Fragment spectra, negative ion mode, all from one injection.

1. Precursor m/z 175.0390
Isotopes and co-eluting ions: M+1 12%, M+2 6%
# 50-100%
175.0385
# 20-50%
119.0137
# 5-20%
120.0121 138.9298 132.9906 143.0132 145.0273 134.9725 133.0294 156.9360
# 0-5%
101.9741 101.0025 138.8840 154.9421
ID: Ion formula probably C10H7O3-. This scan alone may not settle the call. tR 12.6 min. Collision energy 12.

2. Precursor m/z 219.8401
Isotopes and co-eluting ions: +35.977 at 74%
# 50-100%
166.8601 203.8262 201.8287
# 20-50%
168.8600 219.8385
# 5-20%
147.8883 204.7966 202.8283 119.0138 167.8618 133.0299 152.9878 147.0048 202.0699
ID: Reads as inorganic or metal-containing ion. Confidence 0.80. tR 12.6 min. Collision energy 15.

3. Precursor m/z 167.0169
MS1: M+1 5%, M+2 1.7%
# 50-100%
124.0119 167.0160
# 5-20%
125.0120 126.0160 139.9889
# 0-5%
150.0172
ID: Likely magnesium adduct ion: MgC4H5N3O3-. This scan alone may not settle the call. Confidence 0.70. tR 12.7 min. Collision energy 10.9.

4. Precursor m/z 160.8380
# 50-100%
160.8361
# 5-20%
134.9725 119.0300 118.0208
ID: Reads as inorganic or metal-containing ion. This scan alone may not settle the call. Confidence 0.74. tR 12.8 min. Collision energy 10.4.

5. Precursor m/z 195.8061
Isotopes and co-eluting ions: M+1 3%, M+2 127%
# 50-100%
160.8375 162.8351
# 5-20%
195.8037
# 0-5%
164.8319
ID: Reads as inorganic or metal-containing ion. Confidence 0.80. tR 12.8 min. Collision energy 13.2.

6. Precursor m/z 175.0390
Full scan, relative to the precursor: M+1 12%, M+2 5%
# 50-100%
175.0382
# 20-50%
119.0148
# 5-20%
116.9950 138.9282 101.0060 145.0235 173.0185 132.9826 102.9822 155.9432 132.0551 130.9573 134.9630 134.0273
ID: Ion formula probably C10H7O3-. tR 12.8 min. Collision energy 12.

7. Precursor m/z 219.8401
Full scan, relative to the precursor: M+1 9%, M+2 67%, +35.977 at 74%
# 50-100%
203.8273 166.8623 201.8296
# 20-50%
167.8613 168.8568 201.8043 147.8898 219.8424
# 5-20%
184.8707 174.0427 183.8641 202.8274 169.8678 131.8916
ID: Reads as inorganic or metal-containing ion. Confidence 0.80. tR 12.8 min. Collision energy 15.

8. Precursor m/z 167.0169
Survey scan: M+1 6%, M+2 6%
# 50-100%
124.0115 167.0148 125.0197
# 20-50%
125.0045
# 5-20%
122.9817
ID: Likely magnesium adduct ion: MgC4H5N3O3-. This scan alone may not settle the call. Confidence 0.70. tR 12.9 min. Collision energy 10.9.

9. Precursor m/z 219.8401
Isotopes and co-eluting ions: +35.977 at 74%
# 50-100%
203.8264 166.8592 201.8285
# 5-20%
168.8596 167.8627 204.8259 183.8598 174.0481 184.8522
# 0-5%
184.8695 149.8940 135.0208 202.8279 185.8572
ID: Reads as inorganic or metal-containing ion. Confidence 0.80. tR 13.0 min. Collision energy 15.

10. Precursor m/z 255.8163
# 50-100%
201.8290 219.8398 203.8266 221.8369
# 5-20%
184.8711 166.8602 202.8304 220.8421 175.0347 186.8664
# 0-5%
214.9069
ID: Reads as inorganic or metal-containing ion. Confidence 0.80. tR 13.0 min. Collision energy 18.

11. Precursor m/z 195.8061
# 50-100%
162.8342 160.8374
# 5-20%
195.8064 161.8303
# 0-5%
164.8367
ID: Reads as inorganic or metal-containing ion. Confidence 0.80. tR 13.2 min. Collision energy 13.2.

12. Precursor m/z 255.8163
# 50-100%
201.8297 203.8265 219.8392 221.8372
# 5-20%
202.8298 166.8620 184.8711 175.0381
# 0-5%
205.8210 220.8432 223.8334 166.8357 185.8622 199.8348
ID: Reads as inorganic or metal-containing ion. Confidence 0.80. tR 13.2 min. Collision energy 18.

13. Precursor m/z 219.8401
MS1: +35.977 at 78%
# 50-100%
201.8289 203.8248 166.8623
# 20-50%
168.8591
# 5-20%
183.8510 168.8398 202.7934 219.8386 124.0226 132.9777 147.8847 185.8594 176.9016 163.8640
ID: Reads as inorganic or metal-containing ion. Confidence 0.80. tR 13.3 min. Collision energy 15.

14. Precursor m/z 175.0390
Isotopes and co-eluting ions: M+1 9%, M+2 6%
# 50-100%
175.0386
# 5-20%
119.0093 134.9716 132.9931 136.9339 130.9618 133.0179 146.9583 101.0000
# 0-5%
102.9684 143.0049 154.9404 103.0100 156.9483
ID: Composition C10H7O3-; not identified further. This scan alone may not settle the call. tR 13.3 min. Collision energy 12.

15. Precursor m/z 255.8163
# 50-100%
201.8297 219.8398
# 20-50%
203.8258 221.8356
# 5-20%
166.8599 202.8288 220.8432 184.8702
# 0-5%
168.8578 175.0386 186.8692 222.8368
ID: Reads as inorganic or metal-containing ion. Confidence 0.80. tR 13.4 min. Collision energy 18.

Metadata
Organism or sample type: Homo sapiens
Acquired on: Agilent 6550 QTOF
Sample metadata: material: follicular fluid; method: HILIC negative mode; fertility status: Control; sample source: Follicular fluid
Project: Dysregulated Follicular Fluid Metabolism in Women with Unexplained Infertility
